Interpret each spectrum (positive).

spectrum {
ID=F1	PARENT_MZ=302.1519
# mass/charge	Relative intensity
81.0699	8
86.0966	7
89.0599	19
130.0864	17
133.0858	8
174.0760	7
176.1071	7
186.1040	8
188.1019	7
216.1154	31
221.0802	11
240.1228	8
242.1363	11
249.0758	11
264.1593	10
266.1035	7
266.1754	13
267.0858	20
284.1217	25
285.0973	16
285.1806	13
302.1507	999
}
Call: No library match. No formula scored well. Mass differences fit HCl to 266.1754. Fragments with one fitting formula: 133.0858 C6H13O3+, 130.0864 C6H12NO2+, 89.0599 C4H9O2+, 86.0966 C5H12N+, 81.0699 C6H9+. Often a marker: 133.0858 (polyethylene glycol unit), 89.0599 (polyethylene glycol unit), 86.0966 (leucine or isoleucine immonium); isomers are possible. Observed at 44 s.

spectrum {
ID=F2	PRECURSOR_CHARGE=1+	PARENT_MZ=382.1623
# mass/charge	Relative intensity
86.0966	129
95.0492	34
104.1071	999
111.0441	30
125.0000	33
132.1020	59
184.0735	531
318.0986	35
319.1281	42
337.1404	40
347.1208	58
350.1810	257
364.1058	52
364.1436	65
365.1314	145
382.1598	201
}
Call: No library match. Formula candidates: C15H29NO8P+ (score 0.43, explains 69%). Fragments with one fitting formula: 132.1020 C6H14NO2+, 104.1071 C5H14NO+, 86.0966 C5H12N+. Often a marker: 104.1071 (choline); isomers are possible. Observed at 135 s.

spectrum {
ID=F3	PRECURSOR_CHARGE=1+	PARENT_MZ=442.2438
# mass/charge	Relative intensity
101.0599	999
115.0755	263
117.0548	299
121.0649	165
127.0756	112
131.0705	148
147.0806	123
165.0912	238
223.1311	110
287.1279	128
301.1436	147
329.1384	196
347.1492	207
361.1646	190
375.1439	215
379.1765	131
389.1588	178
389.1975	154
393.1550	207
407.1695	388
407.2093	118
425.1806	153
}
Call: Ion formula probably C22H36NO8+. Observed at 386 s.
Fragment ions: 101.0599 = C5H9O2+; 115.0755 = C6H11O2+; 117.0548 = C5H9O3+; 121.0649 = C8H9O+; 127.0756 = C7H11O2+; 131.0705 = C6H11O3+; 147.0806 = C10H11O+; 165.0912 = C10H13O2+; 329.1384 = C19H21O5+; 347.1492 = C19H23O6+; 361.1646 = C20H25O6+; 379.1765 = C20H27O7+

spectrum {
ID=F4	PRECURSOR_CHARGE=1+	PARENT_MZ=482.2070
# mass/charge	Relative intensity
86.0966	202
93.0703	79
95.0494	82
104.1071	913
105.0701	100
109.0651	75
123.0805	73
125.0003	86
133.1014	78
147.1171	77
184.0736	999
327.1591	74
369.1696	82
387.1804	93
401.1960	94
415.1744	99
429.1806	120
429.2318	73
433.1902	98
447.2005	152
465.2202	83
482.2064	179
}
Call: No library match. No formula scored well. Fragments with one fitting formula: 147.1171 C11H15+, 133.1014 C10H13+, 123.0805 C8H11O+, 109.0651 C7H9O+, 105.0701 C8H9+, 104.1071 C5H14NO+, 95.0494 C6H7O+, 93.0703 C7H9+, 86.0966 C5H12N+. Often a marker: 104.1071 (choline); isomers are possible. Observed at 442 s.

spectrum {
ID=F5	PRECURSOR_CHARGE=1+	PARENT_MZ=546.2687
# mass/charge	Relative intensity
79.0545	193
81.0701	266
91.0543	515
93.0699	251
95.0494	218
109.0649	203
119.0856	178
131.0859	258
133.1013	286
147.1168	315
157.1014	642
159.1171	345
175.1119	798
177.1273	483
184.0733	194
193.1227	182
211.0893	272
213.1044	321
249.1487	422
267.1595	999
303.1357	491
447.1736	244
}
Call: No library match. No formula scored well. Fragments with one fitting formula: 159.1171 C12H15+, 157.1014 C12H13+, 147.1168 C11H15+, 133.1013 C10H13+, 131.0859 C10H11+, 119.0856 C9H11+, 109.0649 C7H9O+, 95.0494 C6H7O+, 93.0699 C7H9+, 91.0543 C7H7+, 81.0701 C6H9+, 79.0545 C6H7+. Often a marker: 91.0543 (benzyl or tropylium); isomers are possible. Observed at 448 s.

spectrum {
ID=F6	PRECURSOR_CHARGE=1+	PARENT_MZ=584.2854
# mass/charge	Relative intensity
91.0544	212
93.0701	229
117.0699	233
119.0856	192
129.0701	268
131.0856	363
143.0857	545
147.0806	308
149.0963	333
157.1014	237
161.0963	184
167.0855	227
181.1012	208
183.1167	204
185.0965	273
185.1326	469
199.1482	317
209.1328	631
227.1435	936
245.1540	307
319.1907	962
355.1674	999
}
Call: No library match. No formula scored well. Fragments with one fitting formula: 157.1014 C12H13+, 149.0963 C10H13O+, 143.0857 C11H11+, 131.0856 C10H11+, 129.0701 C10H9+, 119.0856 C9H11+, 117.0699 C9H9+, 93.0701 C7H9+, 91.0544 C7H7+. Often a marker: 91.0544 (benzyl or tropylium); isomers are possible. Observed at 450 s.

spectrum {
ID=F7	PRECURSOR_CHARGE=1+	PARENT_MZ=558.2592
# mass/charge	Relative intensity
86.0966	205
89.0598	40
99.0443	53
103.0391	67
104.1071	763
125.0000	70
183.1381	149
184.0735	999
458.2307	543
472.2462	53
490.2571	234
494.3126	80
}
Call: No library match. Formula candidates: C23H46NO10P2+ (score 0.23, explains 96%). Fragments with one fitting formula: 104.1071 C5H14NO+, 103.0391 C4H7O3+, 99.0443 C5H7O2+, 86.0966 C5H12N+. Often a marker: 104.1071 (choline); isomers are possible. Observed at 453 s.

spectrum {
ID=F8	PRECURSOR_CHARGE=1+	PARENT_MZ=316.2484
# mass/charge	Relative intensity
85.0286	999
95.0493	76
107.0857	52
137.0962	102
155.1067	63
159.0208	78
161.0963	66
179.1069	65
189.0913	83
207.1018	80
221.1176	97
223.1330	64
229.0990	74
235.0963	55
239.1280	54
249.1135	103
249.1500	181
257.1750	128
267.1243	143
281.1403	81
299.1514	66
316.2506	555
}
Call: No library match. Formula candidates: C17H34NO4+ (score 0.14, explains 38%). Mass differences fit C3H9N to 257.1750. Fragments with one fitting formula: 155.1067 C9H15O2+, 107.0857 C8H11+, 95.0493 C6H7O+, 85.0286 C4H5O2+. Observed at 454 s.

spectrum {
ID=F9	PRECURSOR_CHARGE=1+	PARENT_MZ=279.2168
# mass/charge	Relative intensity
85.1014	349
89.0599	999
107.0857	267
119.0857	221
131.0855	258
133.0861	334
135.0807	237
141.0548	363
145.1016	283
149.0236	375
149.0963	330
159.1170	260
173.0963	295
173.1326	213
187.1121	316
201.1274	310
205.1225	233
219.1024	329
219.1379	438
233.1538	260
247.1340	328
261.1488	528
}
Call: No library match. No formula scored well. Fragments with one fitting formula: 133.0861 C6H13O3+, 89.0599 C4H9O2+, 85.1014 C6H13+. Often a marker: 133.0861 (polyethylene glycol unit), 89.0599 (polyethylene glycol unit); isomers are possible. Observed at 460 s.

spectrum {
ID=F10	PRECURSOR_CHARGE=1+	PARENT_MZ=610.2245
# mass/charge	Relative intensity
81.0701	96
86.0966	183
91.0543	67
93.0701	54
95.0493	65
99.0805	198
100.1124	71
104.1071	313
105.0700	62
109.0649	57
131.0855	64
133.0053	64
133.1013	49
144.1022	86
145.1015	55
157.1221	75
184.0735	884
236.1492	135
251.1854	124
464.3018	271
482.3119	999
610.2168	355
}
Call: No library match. No formula scored well. Fragments with one fitting formula: 157.1221 C9H17O2+, 145.1015 C11H13+, 144.1022 C7H14NO2+, 131.0855 C10H11+, 109.0649 C7H9O+, 105.0700 C8H9+, 104.1071 C5H14NO+, 100.1124 C6H14N+, 99.0805 C6H11O+, 95.0493 C6H7O+, 93.0701 C7H9+, 91.0543 C7H7+, 86.0966 C5H12N+, 81.0701 C6H9+. Often a marker: 104.1071 (choline); isomers are possible. Observed at 465 s.

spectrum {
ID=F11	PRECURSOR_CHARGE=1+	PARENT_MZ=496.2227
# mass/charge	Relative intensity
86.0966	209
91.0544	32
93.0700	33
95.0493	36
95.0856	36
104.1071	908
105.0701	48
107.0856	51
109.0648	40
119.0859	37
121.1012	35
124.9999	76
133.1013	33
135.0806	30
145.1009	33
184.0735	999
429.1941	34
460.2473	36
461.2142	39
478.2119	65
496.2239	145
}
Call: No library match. Formula candidates: C30H30N3O4+ (score 0.30, explains 89%); C21H38NO10S+ (score 0.10, explains 89%). Fragments with one fitting formula: 107.0856 C8H11+, 104.1071 C5H14NO+, 86.0966 C5H12N+. Often a marker: 104.1071 (choline); isomers are possible. Observed at 471 s.

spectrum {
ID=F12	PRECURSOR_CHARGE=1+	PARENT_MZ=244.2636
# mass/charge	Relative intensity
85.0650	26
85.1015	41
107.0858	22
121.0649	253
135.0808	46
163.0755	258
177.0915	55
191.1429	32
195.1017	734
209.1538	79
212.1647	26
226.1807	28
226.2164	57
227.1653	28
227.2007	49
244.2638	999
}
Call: Ion formula probably C15H34NO+. This spectrum alone may not be enough to confirm it. Observed at 513 s.

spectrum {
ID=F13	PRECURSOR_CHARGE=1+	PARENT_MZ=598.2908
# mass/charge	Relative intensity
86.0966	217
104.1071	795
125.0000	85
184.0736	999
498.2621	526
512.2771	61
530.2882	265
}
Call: Tentatively the lipid PC 20:3 (C28H50NO8P, [M+K]+). Observed at 514 s.
Fragment ions: 86.0966 = C5H12N+; 104.1071 = C5H14NO+

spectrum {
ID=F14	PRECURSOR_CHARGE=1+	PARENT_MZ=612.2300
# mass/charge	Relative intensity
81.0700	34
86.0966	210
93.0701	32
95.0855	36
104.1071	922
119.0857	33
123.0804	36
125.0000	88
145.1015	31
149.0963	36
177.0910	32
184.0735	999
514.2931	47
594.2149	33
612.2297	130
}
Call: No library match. Formula candidates: C28H38NO14+ (score 0.41, explains 85%); C39H35NO4P+ (score 0.09, explains 90%). Fragments with one fitting formula: 104.1071 C5H14NO+, 86.0966 C5H12N+. Often a marker: 104.1071 (choline); isomers are possible. Observed at 520 s.

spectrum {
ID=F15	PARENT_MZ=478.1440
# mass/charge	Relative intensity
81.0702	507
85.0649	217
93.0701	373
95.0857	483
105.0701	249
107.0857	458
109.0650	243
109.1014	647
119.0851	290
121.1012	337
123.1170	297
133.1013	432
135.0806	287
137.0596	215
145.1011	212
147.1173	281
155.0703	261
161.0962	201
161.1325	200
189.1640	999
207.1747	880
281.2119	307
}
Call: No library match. No formula scored well. Fragments with one fitting formula: 161.1325 C12H17+, 155.0703 C8H11O3+, 147.1173 C11H15+, 145.1011 C11H13+, 135.0806 C9H11O+, 133.1013 C10H13+, 123.1170 C9H15+, 121.1012 C9H13+, 109.1014 C8H13+, 109.0650 C7H9O+, 107.0857 C8H11+, 105.0701 C8H9+, 95.0857 C7H11+, 93.0701 C7H9+, 85.0649 C5H9O+, 81.0702 C6H9+. Observed at 541 s.

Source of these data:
Source given for the study: Ocean Environmental Samples
MS platform: Q Exactive
Study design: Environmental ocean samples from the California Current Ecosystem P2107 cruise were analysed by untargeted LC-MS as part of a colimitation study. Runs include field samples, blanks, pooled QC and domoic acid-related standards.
Sample: method: Q Exactive
Data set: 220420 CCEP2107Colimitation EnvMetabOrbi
